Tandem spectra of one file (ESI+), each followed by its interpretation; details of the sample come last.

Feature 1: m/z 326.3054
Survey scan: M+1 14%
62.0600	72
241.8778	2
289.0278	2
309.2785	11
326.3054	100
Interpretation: Tentatively the lipid NAE 18:1 (C20H39NO2, [M+H]+). Estimated probability 0.61. RT 5.1 min. Energy setting: 23.
Annotated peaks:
- 62.0600 = C2H8NO+
- 309.2785 = C20H37O2+
- 326.3054 = precursor

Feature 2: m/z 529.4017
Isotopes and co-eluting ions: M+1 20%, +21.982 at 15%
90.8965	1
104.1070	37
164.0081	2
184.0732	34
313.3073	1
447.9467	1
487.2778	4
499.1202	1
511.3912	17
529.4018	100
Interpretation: Precursor loses H2O to 511.3912. Formula: undetermined. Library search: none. RT 5.1 min. Energy setting: 23.

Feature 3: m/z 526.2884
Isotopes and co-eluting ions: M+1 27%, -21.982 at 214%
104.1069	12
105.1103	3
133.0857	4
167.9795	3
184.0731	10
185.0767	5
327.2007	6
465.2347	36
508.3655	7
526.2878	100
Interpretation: Ranked ion formulas (unconfirmed): C27H41N3NaO6+ (score 0.24, explains 68%). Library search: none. RT 5.1 min. Energy setting: 23.

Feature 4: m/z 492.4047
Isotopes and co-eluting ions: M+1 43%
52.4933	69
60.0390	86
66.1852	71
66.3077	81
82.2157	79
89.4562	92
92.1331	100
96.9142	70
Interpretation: Best ion formula, uncertain: C30H54NO4+. This scan alone may not settle the call. Some main peaks are unassigned, so the spectrum may be mixed. RT 5.2 min. Energy setting: 23.

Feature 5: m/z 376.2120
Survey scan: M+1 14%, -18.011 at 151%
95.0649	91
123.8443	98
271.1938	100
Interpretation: Best ion formula, uncertain: C21H30NO5+. This scan alone may not settle the call. RT 5.2 min. Energy setting: 23.

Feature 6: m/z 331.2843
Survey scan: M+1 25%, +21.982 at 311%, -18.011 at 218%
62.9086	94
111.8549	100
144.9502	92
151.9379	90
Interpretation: The ion is C19H39O4+. This ion alone may not settle the call. RT 5.2 min. Energy setting: 23.

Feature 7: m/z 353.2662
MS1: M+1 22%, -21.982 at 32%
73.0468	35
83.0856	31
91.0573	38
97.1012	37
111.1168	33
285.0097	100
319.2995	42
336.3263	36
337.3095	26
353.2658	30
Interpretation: Reads as siloxane background ion. This scan alone may not settle the call. Estimated probability 0.93. RT 5.2 min. Energy setting: 23.

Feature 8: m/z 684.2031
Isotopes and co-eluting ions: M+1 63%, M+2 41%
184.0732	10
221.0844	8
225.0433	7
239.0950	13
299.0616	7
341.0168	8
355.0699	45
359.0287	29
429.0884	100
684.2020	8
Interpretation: Reads as siloxane background ion. Estimated probability 0.95. RT 5.2 min. Energy setting: 23.

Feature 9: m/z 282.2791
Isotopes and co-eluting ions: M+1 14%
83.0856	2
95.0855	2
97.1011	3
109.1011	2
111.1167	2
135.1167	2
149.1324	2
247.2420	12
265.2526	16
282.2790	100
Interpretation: Tentatively the lipid FA 18:1 amide (C18H35NO, [M+H]+). Estimated probability 0.50. RT 5.2 min. Energy setting: 23.
Annotated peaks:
- 83.0856 = C6H11+
- 95.0855 = C7H11+
- 97.1011 = C7H13+
- 109.1011 = C8H13+
- 111.1167 = C8H15+
- 135.1167 = C10H15+
- 149.1324 = C11H17+
- 247.2420 = C18H31+
- 265.2526 = C18H33O+
- 282.2790 = precursor

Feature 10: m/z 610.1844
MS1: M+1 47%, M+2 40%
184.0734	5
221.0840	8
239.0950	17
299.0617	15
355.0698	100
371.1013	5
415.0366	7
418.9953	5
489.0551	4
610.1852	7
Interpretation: Reads as siloxane background ion. Estimated probability 0.95. RT 5.2 min. Energy setting: 23.

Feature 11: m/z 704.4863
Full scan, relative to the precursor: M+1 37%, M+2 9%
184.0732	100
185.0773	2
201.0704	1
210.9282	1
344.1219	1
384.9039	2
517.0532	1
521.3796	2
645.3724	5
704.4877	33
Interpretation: Best ion formula, uncertain: C37H71NO9P+. This ion alone may not settle the call. Estimated probability 0.65. RT 5.2 min. Energy setting: 23.
Annotated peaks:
- 184.0732 = C5H15NO4P+
- 704.4877 = precursor

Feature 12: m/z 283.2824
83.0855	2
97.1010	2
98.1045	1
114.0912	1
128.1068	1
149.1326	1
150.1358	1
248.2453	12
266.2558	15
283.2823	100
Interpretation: The ion is C18H36NO+. What was isolated is the M+1 isotope of that ion. RT 5.2 min. Energy setting: 23.

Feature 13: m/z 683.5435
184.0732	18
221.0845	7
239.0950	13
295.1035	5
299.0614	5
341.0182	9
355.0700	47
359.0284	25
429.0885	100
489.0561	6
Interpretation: Reads as siloxane background ion. Estimated probability 0.95. The spectrum may be mixed. RT 5.2 min. Energy setting: 23.

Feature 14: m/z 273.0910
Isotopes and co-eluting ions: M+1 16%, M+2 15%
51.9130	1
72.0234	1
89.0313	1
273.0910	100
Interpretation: Best ion formula, uncertain: C19H13O2+. This scan alone may not settle the call. RT 5.2 min. Energy setting: 23.

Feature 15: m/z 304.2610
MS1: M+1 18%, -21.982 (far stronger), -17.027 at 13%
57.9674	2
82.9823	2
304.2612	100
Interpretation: The ion is C18H35NNaO+. This ion alone may not settle the call. RT 5.2 min. Energy setting: 23.

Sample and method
Organism: Homo sapiens
Mass spectrometer: Thermo Orbitrap Exploris 240
Time: 24 hours post infection
Strain: HFF-hTERT fibroblasts
Material: cultured fibroblast cells
Treatment: mock infection
This injection: infection status: Uninfected
Title: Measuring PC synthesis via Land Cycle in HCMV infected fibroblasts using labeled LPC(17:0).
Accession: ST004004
